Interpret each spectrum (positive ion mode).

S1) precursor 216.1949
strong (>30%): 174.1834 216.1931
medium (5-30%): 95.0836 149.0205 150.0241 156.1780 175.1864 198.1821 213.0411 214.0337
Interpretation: Composition C12H26NO2+; not identified further. A better scan would help confirm this. Retention 269 s.

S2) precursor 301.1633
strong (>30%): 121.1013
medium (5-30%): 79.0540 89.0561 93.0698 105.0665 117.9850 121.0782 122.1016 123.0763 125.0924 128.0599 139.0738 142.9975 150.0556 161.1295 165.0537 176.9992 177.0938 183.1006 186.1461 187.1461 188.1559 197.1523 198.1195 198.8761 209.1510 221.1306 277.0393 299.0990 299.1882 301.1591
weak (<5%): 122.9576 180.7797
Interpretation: Tentative composition C15H25O6+. Retention 278 s.
Peaks: 79.0540 C6H7+; 93.0698 C7H9+; 121.1013 C9H13+; 139.0738 C8H11O2+; 142.9975 C5H3O5+; 165.0537 C9H9O3+; 183.1006 C10H15O3+; 187.1461 C14H19+; 197.1523 C12H21O2+

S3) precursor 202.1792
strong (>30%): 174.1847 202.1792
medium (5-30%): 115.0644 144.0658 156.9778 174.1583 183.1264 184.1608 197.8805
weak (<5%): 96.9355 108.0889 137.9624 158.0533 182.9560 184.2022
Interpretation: Composition C11H24NO2+; not identified further. A better scan would help confirm this. Retention 260 s.
Peaks: 174.1847 C10H24NO+; 202.1792 precursor

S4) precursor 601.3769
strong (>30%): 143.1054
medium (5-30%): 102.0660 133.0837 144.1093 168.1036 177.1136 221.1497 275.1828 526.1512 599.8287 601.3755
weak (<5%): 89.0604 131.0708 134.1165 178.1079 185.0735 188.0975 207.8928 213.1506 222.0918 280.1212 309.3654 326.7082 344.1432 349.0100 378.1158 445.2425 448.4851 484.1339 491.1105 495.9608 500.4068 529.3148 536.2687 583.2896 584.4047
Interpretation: Tentative composition C28H57O13+. A better scan would help confirm this. Retention 262 s.
Peaks: 143.1054 C8H15O2+; 275.1828 C14H27O5+; 601.3755 precursor

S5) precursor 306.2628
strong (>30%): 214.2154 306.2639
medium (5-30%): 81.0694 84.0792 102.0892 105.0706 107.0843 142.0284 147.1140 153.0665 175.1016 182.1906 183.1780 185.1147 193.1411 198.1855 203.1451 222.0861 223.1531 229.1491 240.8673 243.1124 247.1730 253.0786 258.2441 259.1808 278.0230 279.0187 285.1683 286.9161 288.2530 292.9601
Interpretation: Tentative composition C16H36NO4+. A better scan would help confirm this. Retention 267 s.

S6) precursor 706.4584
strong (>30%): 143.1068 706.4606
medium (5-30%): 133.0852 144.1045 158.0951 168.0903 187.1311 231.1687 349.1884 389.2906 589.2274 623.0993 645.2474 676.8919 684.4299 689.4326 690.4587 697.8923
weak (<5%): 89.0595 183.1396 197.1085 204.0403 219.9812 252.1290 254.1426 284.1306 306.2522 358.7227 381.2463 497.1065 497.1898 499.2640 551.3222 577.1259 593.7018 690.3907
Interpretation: By mass alone: 158.0951 C11H12N+, 143.1068 C8H15O2+. Retention 265 s.

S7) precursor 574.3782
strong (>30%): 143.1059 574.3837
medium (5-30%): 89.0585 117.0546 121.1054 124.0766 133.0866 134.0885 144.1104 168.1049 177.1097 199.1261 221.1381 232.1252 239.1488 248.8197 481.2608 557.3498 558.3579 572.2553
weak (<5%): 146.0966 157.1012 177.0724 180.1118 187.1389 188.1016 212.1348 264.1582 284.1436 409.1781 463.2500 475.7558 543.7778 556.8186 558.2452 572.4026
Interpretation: Likely formula C26H52O12 ([M+NH4]+, ion C26H56NO12+). A better scan would help confirm this. Retention 262 s.
Peaks: 89.0585 C4H9O2+; 117.0546 C5H9O3+; 143.1059 C8H15O2+; 157.1012 C12H13+; 221.1381 C10H21O5+; 239.1488 C10H23O6+; 264.1582 C15H22NO3+; 557.3498 C26H53O12+
Chance of each structure for C26H52O12 [M+NH4]+: CCCCCC(=O)OCCOCCOCCOCCOCCOCCOCCOCCOCCOCCO: 0.38; CCC(C)(C)C(=O)OCCOCCOCCOCCOCCOCCOCCOCCOCCOCCO: 0.06; something else: 0.56

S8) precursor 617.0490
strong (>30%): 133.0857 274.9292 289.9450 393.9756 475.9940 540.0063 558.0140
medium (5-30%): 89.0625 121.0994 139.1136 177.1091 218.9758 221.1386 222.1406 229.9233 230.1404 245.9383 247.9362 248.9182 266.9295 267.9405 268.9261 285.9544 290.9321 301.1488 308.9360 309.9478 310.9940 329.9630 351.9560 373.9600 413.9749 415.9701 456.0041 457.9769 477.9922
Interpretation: Reads as inorganic or metal-containing ion. A better scan would help confirm this. Retention 275 s.

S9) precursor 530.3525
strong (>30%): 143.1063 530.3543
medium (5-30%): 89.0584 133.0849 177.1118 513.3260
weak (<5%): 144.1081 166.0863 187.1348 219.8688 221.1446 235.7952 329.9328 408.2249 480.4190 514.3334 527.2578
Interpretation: Tentatively CCCCCC(=O)OCCOCCOCCOCCOCCOCCOCCOCCOCCO (C24H48O11, [M+NH4]+). Class: Fatty Acyls. Retention 259 s.
Peaks: 89.0584 C4H9O2+; 133.0849 C6H13O3+; 143.1063 C8H15O2+; 513.3260 C24H49O11+; 530.3543 precursor
Chance of each structure for C24H48O11 [M+NH4]+: CCCCCC(=O)OCCOCCOCCOCCOCCOCCOCCOCCOCCO: 0.69; something else: 0.31

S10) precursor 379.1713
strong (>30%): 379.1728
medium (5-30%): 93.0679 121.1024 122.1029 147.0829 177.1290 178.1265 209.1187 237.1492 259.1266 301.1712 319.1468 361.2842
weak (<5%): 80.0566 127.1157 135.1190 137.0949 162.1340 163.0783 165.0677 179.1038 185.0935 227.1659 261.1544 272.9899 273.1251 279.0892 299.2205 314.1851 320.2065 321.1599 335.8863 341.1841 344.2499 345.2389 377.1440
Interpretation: Composition C18H28NaO7+; not identified further. A better scan would help confirm this. Retention 275 s.

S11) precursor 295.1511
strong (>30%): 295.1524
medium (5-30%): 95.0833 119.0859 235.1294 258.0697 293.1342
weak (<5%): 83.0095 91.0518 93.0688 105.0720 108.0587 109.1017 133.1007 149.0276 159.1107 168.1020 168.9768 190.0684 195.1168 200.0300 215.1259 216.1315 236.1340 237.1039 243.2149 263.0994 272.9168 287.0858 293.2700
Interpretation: Mass differences fit C2H4O2 to 235.1294. By mass alone: 133.1007 C10H13+, 119.0859 C9H11+, 93.0688 C7H9+. Retention 260 s.

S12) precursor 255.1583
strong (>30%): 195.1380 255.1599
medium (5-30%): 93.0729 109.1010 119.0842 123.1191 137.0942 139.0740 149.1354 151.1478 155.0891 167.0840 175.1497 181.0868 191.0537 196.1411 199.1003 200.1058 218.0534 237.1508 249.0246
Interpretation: Composition C12H24NaO4+; not identified further. A better scan would help confirm this. Retention 269 s.
Peaks: 109.1010 C8H13+; 119.0842 C9H11+; 139.0740 C8H11O2+; 151.1478 C11H19+; 195.1380 C12H19O2+

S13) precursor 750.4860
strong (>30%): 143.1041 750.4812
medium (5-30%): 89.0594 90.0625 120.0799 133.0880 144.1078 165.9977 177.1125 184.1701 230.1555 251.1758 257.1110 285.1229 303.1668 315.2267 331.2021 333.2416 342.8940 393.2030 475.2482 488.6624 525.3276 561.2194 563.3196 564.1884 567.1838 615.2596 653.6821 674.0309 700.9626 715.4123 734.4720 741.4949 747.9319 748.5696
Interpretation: Tentative composition C34H72NO16+. A better scan would help confirm this. Retention 268 s.

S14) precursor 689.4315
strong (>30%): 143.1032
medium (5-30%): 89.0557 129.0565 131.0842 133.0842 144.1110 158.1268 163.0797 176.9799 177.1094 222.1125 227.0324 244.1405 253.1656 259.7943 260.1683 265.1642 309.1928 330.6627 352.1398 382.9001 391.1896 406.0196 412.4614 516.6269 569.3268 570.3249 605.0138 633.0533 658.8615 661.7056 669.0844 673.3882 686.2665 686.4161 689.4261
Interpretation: Tentative composition C32H65O15+. This ion alone may not settle the call. Some main peaks are unassigned, so the spectrum may be mixed. Retention 266 s.

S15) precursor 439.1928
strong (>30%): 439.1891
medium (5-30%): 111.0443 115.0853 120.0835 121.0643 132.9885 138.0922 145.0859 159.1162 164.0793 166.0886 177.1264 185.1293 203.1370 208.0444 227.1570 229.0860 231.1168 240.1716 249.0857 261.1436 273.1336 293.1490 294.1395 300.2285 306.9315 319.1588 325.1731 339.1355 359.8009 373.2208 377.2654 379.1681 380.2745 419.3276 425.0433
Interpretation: Composition C20H32NaO9+; not identified further. A better scan would help confirm this. Retention 275 s.

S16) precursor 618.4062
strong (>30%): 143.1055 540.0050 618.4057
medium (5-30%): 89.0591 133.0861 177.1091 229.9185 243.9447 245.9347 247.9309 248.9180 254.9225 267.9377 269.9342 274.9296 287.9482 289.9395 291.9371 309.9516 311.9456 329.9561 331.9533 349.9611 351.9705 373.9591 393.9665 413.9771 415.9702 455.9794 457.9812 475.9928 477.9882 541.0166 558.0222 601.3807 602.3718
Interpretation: Likely formula C28H56O13 ([M+NH4]+, ion C28H60NO13+). Retention 263 s.

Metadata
Source: Homo sapiens
MS platform: maXis
Study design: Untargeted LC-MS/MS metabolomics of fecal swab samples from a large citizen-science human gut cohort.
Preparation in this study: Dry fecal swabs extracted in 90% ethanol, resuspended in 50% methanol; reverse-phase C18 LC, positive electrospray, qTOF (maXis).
Clinical group: healthy
Material: feces
Extract: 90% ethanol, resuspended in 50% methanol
Data set: AmericanGut3K dataset
Keywords: Fecal
